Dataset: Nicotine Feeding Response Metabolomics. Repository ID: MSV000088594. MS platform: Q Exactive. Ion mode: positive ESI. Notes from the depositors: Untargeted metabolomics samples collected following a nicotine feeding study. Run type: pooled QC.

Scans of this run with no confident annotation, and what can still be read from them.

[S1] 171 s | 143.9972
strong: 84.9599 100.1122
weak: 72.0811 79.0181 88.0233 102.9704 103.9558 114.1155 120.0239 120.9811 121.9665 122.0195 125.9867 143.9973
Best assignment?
Likely inorganic or metal-containing ion. A better scan would help confirm this.

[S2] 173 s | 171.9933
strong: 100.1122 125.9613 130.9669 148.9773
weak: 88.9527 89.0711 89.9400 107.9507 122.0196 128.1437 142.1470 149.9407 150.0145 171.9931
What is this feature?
Likely inorganic or metal-containing ion.

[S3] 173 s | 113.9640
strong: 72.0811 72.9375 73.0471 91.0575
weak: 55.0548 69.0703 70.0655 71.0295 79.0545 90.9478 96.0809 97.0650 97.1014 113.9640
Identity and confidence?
No formula scored well. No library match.

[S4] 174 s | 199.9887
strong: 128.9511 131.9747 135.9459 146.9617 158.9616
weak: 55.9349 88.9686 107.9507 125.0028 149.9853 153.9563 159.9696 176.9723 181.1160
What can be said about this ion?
Likely inorganic or metal-containing ion.

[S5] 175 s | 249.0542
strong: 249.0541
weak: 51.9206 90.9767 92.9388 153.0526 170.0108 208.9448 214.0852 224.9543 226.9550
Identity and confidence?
Best ion formula, uncertain: C11H10ClN4O+. A better scan would help confirm this.

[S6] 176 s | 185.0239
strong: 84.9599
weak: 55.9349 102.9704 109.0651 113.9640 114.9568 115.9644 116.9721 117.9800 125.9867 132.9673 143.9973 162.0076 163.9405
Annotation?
Likely inorganic or metal-containing ion.

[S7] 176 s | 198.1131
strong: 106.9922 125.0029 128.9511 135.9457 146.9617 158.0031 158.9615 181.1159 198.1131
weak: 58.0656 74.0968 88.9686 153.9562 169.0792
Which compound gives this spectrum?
Fragments with one fitting formula: 74.0968 C4H12N+, 58.0656 C3H8N+. No formula scored well. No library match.

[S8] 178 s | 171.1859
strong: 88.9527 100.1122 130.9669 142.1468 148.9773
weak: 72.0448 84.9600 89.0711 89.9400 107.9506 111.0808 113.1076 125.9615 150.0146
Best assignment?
Composition C10H23N2+; not identified further. A better scan would help confirm this. Much of the strong signal is not assigned to this ion.

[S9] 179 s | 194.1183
strong: 135.0445 [C8H7O2+] 194.1183 [C11H16NO2+ (precursor)]
weak: 58.0657 [C3H8N+] 89.0599 113.9641 125.9646 130.0172 136.0481 141.9709 142.9785 149.9618 170.9734 172.9780 178.0867 [C10H12NO2+]
What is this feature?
Likely formula C11H15NO2 ([M+H]+, ion C11H16NO2+).

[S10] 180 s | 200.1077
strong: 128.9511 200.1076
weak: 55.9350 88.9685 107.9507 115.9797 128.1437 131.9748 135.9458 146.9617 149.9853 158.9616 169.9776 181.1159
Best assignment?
Likely inorganic or metal-containing ion.

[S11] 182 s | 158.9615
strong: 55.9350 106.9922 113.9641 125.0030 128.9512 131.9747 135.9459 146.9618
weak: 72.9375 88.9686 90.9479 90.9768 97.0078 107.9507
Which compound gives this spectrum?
Likely inorganic or metal-containing ion.

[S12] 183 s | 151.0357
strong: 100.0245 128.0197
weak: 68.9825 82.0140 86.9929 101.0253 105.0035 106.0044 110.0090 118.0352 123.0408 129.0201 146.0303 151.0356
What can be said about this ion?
Likely magnesium adduct ion: MgC5H7N2O2+.

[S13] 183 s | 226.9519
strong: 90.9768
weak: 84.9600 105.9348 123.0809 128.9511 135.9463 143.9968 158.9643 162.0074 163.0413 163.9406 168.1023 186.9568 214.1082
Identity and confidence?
Likely inorganic or metal-containing ion. A better scan would help confirm this.

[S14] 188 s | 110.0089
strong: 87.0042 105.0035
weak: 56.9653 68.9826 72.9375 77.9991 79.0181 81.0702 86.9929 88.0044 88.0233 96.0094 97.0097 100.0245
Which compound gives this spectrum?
Likely magnesium adduct ion: MgC3H4NO2+.

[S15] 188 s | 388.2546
strong: 89.0598 [C4H9O2+] 133.0863 [C6H13O3+]
weak: 87.0442 90.0631 134.0897 177.1125 [C8H17O4+] 283.1756 327.2017 371.2277 [C16H35O9+] 372.2314
Annotation?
[M+NH4]+ of C16H34O9, probably Octaethylene glycol, OCCOCCOCCOCCOCCOCCOCCOCCO. Class: Organooxygen compounds.
Possible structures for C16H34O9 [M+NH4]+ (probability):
- Octaethylene glycol, OCCOCCOCCOCCOCCOCCOCCOCCO, p=90%
- none of these, p=10%

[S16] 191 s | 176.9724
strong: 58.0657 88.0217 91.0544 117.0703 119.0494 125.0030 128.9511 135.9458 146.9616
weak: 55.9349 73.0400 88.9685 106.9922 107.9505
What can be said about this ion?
Likely iron adduct ion: FeC3H7NO4+.

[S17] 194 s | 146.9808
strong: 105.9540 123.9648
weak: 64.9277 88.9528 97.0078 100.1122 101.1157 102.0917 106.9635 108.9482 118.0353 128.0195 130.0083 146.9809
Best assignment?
Likely inorganic or metal-containing ion.

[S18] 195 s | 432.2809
strong: 89.0599 [C4H9O2+] 133.0864 [C6H13O3+]
weak: 87.0442 90.0633 90.9767 134.0898 171.8370 177.1125 [C8H17O4+] 353.6770 415.2540 [C18H39O10+]
What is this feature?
[M+NH4]+ of C18H38O10, probably Nonaethylene glycol, OCCOCCOCCOCCOCCOCCOCCOCCOCCO.
Possible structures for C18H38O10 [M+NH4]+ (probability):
- Nonaethylene glycol, OCCOCCOCCOCCOCCOCCOCCOCCOCCO, p=86%
- none of these, p=14%

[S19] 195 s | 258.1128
strong: 212.0713 [C13H10NO2+] 258.1129 [C15H16NO3+ (precursor)]
weak: 80.9482 88.0279 120.8984 230.0818 [C13H12NO3+] 246.7247 247.2970
Best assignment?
Likely formula C15H15NO3 ([M+H]+, ion C15H16NO3+).
Possible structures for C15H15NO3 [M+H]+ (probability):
- ethyl 6-methyl-4-oxo-2-phenyl-1H-pyridine-3-carboxylate, CCOC(=O)c1c(-c2ccccc2)[nH]c(C)cc1=O, p=14%
- CCOC(=O)c1cc2cccc3c2n(c1=O)CCC3, p=7%
- CCOC(=O)c1cn2c3c(cccc3c1=O)CCC2, p=6%
- CCOC(=O)c1cn2c3c(cccc3c1=O)CC2C, p=4%
- none of these, p=69%

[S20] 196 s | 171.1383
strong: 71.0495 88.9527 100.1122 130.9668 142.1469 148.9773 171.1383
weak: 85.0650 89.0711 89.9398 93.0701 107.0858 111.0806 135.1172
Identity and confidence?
Likely formula C10H18O2 ([M+H]+, ion C10H19O2+). Much of the strong signal is not assigned to this ion.

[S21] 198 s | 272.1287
strong: 198.0922 [C13H12NO+] 226.0865 [C14H12NO2+] 272.1284 [C16H18NO3+ (precursor)]
weak: 84.9598 86.0966 [C5H12N+] 90.9768 126.1279 133.0652 [C9H9O+] 197.0795 199.0955 208.9554 227.0900 244.0972 [C14H14NO3+] 248.8998
What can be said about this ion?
Likely formula C16H17NO3 ([M+H]+, ion C16H18NO3+).

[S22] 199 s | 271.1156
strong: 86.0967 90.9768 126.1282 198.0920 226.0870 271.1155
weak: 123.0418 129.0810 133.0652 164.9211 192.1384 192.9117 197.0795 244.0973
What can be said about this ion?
Fragments with one fitting formula: 86.0967 C5H12N+. Often a marker: 86.0967 (leucine or isoleucine immonium); isomers are possible. No formula scored well. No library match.

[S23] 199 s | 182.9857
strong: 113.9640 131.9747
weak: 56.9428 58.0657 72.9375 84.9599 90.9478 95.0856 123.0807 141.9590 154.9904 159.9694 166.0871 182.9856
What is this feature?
Likely inorganic or metal-containing ion.

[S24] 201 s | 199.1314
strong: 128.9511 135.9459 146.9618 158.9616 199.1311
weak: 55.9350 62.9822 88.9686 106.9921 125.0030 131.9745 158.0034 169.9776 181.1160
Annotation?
No formula scored well. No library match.

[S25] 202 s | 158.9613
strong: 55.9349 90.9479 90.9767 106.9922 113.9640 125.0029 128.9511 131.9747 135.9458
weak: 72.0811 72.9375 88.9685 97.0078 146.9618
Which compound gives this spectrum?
Likely inorganic or metal-containing ion.

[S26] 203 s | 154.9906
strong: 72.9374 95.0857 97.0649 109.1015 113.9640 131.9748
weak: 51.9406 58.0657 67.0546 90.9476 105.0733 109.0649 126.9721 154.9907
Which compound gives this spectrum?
Likely iron adduct ion: FeC4H7N2O+.

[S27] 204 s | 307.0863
strong: 124.0873 [C6H10N3+] 204.0443 [C6H10N3O3S+] 307.0863 [C13H15N4O3S+ (precursor)]
weak: 86.0966 90.9767 120.0448 [C7H6NO+] 123.0794 [C6H9N3+•] 126.1281 136.0397 [C7H6NO2+] 138.0554 [C7H8NO2+] 148.0508 [C7H6N3O+] 184.0070 [C7H6NO3S+] 186.0337 [C6H8N3O2S+] 241.1084 [C13H13N4O+]
Annotation?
[M+H]+ of C13H14N4O3S, probably Cc1cc(C)nc(NS(=O)(=O)c2ccc(NC=O)cc2)n1.
Possible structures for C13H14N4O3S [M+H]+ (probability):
- Cc1cc(C)nc(NS(=O)(=O)c2ccc(NC=O)cc2)n1, p=70%
- none of these, p=30%

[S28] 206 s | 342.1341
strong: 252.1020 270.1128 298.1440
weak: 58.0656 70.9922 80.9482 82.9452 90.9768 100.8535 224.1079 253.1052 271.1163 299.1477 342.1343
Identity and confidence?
Mass differences fit CO2 to 298.1440. Formula candidates: C19H20NO5+, score 0.94. Under C19H20NO5+: fragments: 298.1440 C18H20NO3+, 270.1128 C16H16NO3+, 252.1020 C16H14NO2+, 224.1079 C15H14NO+. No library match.

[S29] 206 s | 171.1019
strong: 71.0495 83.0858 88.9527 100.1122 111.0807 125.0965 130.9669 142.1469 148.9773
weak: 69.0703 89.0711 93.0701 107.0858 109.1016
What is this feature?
Likely formula C9H14O3 ([M+H]+, ion C9H15O3+). Much of the strong signal is not assigned to this ion.
